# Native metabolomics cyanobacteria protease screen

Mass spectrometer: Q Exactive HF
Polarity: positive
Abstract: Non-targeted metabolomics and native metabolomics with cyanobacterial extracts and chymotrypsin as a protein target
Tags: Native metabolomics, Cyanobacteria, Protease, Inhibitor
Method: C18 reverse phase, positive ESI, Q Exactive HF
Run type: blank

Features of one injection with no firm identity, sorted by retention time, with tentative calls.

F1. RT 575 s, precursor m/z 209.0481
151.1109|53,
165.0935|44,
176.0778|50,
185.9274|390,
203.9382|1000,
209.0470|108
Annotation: Likely inorganic or metal-containing ion. A better scan would help confirm this. Estimated probability 0.78.

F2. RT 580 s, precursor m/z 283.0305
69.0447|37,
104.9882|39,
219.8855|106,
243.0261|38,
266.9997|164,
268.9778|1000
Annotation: Likely inorganic or metal-containing ion. Estimated probability 0.65.

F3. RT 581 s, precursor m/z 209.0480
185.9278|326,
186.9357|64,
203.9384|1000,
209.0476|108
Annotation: Likely inorganic or metal-containing ion. A better scan would help confirm this. Estimated probability 0.78.

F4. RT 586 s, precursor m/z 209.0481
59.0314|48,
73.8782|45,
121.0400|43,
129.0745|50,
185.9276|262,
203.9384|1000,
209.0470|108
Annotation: Likely inorganic or metal-containing ion. A better scan would help confirm this. Estimated probability 0.78.

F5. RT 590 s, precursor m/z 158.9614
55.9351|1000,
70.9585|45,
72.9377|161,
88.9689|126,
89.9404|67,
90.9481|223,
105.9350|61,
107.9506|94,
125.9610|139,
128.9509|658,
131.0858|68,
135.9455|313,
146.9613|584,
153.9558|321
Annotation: Likely inorganic or metal-containing ion. Estimated probability 0.80.

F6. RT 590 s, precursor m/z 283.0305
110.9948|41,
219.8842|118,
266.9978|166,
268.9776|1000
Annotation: Likely inorganic or metal-containing ion. Estimated probability 0.65.

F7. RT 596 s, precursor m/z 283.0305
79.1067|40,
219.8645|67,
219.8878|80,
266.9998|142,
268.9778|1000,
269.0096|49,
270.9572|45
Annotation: Likely inorganic or metal-containing ion. Estimated probability 0.80.

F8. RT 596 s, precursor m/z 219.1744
51.0543|30,
53.0393|75 [C4H5+],
95.0500|60 [C6H7O+],
119.0857|44 [C9H11+],
125.1210|39,
141.0007|114,
145.1003|44,
203.1432|252 [C14H19O+ (loss of CH4)],
219.1742|1000 [precursor]
Annotation: C15H23O+; most likely C15H22O as [M+H]+. No structure assigned. Estimated probability 0.85.
